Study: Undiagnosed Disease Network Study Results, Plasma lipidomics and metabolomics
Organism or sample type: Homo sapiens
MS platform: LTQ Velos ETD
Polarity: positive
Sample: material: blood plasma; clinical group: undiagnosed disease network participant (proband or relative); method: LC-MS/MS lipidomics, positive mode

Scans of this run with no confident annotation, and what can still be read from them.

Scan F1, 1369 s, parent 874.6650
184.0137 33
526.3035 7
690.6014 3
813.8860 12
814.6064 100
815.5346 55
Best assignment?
The ion is C52H93NO7P+. A better scan would help confirm this.

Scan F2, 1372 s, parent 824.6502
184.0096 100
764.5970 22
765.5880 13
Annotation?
Tentative composition C48H91NO7P+. A better scan would help confirm this. Some main peaks are unassigned, so the spectrum may be mixed.

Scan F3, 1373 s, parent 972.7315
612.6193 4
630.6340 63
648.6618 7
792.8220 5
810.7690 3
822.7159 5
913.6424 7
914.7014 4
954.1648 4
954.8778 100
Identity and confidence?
Tentative composition C54H102NO13+. A better scan would help confirm this. Some main peaks are unassigned, so the spectrum may be mixed.

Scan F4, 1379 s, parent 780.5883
361.2421 23
420.2922 100
762.5775 11 C45H81NO6P+
What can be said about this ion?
Tentative composition C45H83NO7P+. Confidence 0.72.

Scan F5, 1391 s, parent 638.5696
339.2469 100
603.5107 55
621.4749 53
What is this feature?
Tentative composition C39H76NO5+. Some main peaks are unassigned, so the spectrum may be mixed.

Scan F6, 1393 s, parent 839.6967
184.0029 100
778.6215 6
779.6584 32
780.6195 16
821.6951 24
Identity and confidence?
Tentative composition C49H96N2O6P+. A better scan would help confirm this.

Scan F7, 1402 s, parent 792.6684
264.2653 58
600.6293 5
612.6427 100 C43H82N+
614.6392 16
630.6311 29
667.6699 6
Best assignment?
Likely the lipid HexCer 42:2;O2 (C48H91NO8, [M+H-H2O]+). Confidence 0.72.

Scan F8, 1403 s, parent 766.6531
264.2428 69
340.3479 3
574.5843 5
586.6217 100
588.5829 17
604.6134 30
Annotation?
The ion is C46H88NO7+. A better scan would help confirm this.

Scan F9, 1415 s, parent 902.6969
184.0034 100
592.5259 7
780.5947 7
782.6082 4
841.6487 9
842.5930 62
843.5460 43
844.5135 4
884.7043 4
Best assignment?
Tentative composition C54H97NO7P+. A better scan would help confirm this.

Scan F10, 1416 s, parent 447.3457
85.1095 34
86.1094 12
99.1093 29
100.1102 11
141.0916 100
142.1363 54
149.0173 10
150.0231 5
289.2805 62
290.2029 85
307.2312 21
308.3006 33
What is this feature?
Tentative composition C28H47O4+. Some main peaks are unassigned, so the spectrum may be mixed.

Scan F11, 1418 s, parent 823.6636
146.9820 17 C2H5NaO4P+
640.6006 100
641.6041 38
764.5939 45 C43H84NNaO6P+
765.5960 19
823.6678 4 C46H93N2NaO6P+ precursor
Annotation?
Ion C46H93N2NaO6P+, likely [M+Na]+ of C46H93N2O6P; structure open. Confidence 0.89.

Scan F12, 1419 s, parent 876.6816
184.0607 100 C8H10NO4+
526.3722 23
590.5249 6 C34H73NO4P+
816.7281 6
What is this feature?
Likely the lipid PC O-44:6 (C52H94NO7P, [M+H]+). A better scan would help confirm this. Confidence 0.71.

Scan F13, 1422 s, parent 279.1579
149.0233 100 C8H5O3+
262.1794 6
Annotation?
Ion C16H23O4+, likely [M+H]+ of C16H22O4; structure open. A better scan would help confirm this. Confidence 0.72.
Chance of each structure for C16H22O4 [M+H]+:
Dibutyl phthalate, CCCCOC(=O)c1ccccc1C(=O)OCCCC: 25%
Diisobutyl phthalate, CC(C)COC(=O)c1ccccc1C(=O)OCC(C)C: 7%
Octyl hydrogen phthalate, CCCCCCCCOC(=O)c1ccccc1C(=O)O: 6%
other: 62%

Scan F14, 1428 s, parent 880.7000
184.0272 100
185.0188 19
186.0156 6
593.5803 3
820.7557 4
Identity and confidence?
Tentative composition C52H97NO7P+. What was isolated is the M+2 isotope of that ion.

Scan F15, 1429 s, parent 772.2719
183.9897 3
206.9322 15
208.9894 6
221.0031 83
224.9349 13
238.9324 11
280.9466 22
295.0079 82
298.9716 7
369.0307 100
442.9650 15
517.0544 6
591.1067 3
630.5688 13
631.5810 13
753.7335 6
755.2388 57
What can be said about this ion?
Likely siloxane background ion. A better scan would help confirm this. Confidence 0.93.

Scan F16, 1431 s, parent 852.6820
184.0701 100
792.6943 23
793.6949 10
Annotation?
Tentative composition C50H95NO7P+.
